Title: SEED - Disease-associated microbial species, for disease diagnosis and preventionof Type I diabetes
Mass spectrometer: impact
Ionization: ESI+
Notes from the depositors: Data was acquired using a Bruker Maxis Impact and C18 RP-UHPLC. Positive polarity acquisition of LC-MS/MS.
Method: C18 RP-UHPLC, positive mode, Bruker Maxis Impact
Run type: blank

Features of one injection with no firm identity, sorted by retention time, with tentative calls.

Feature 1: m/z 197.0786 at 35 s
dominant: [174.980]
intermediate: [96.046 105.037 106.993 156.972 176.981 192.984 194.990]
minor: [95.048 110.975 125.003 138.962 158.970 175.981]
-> Unassigned.

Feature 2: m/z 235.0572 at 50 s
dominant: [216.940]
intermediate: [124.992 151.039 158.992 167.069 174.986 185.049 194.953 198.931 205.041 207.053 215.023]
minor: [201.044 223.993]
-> Tentative composition C10H12NaO5+. This ion alone may not settle the call.

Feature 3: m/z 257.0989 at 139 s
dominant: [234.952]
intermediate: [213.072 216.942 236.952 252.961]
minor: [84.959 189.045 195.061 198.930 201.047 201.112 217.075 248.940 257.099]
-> No annotation.

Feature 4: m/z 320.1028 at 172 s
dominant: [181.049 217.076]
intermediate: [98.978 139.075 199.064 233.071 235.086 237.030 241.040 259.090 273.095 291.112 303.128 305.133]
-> Tentative formulas, best first: C9H24NO7P2+ 0.17.

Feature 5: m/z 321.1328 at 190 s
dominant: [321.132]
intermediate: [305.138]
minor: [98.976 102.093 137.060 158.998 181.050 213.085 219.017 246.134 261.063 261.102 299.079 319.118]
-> Small ions: 102.093 C5H12NO+.

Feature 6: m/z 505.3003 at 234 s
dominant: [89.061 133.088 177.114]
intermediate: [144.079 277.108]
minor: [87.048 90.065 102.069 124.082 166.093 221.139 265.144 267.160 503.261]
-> Small ions: 89.061 C4H9O2+.

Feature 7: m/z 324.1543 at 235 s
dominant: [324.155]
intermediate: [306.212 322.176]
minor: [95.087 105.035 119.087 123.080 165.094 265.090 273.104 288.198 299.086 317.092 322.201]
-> Small ions: 95.087 C7H11+.

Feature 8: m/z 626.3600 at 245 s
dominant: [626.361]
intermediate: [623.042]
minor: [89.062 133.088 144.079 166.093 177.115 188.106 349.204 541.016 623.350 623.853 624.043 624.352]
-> Tentative composition C34H49N4O7+. What was isolated is the M+1 isotope of that ion.
